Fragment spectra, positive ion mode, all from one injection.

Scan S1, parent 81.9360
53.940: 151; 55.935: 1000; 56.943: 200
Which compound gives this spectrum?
Likely inorganic or metal-containing ion. Estimated probability 0.80. Eluted at 6.1 min.

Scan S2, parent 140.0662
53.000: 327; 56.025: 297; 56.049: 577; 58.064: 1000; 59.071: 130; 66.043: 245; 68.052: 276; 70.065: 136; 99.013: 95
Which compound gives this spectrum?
Small ions: 70.065 C4H8N+, 58.064 C3H8N+, 56.049 C3H6N+. Eluted at 6.0 min.

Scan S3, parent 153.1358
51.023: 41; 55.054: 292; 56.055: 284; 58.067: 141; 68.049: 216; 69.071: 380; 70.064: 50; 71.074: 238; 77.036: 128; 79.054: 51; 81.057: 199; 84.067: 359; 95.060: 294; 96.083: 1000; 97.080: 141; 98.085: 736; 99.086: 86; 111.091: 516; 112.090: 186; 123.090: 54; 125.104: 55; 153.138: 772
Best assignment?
No confident match or formula. Eluted at 6.0 min.

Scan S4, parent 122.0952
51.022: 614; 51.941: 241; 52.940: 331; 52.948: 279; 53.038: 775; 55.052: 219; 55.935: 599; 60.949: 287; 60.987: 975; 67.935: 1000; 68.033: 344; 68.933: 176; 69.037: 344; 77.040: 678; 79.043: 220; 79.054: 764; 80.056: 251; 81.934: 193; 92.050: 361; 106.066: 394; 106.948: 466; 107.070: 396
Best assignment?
Small ions: 92.050 C6H6N+, 79.054 C6H7+. Eluted at 6.8 min.

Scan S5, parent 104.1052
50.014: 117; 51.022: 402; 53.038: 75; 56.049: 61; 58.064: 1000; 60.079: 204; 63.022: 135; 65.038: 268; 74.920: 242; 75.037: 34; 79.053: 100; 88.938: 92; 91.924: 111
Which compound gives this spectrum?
Precursor loses C2H6O to 58.064. Small ions: 60.079 C3H10N+, 58.064 C3H8N+. Eluted at 6.0 min.

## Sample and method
Species named by the depositors: Marine sponges, algae and tunicates
Preparation in this study: Ethanol extracts partitioned with n-BuOH, analysed by UPLC-QTOF-MS/MS (Agilent 6545); pure compounds run as authentic standards.
Study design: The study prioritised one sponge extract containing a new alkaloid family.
Sample: extract: n-BuOH partition of EtOH extract; material: marine sponge n-BuOH extract; method: UPLC-QTOF MS/MS, Agilent 6545
Dataset: Marine Specimens Lab
Repository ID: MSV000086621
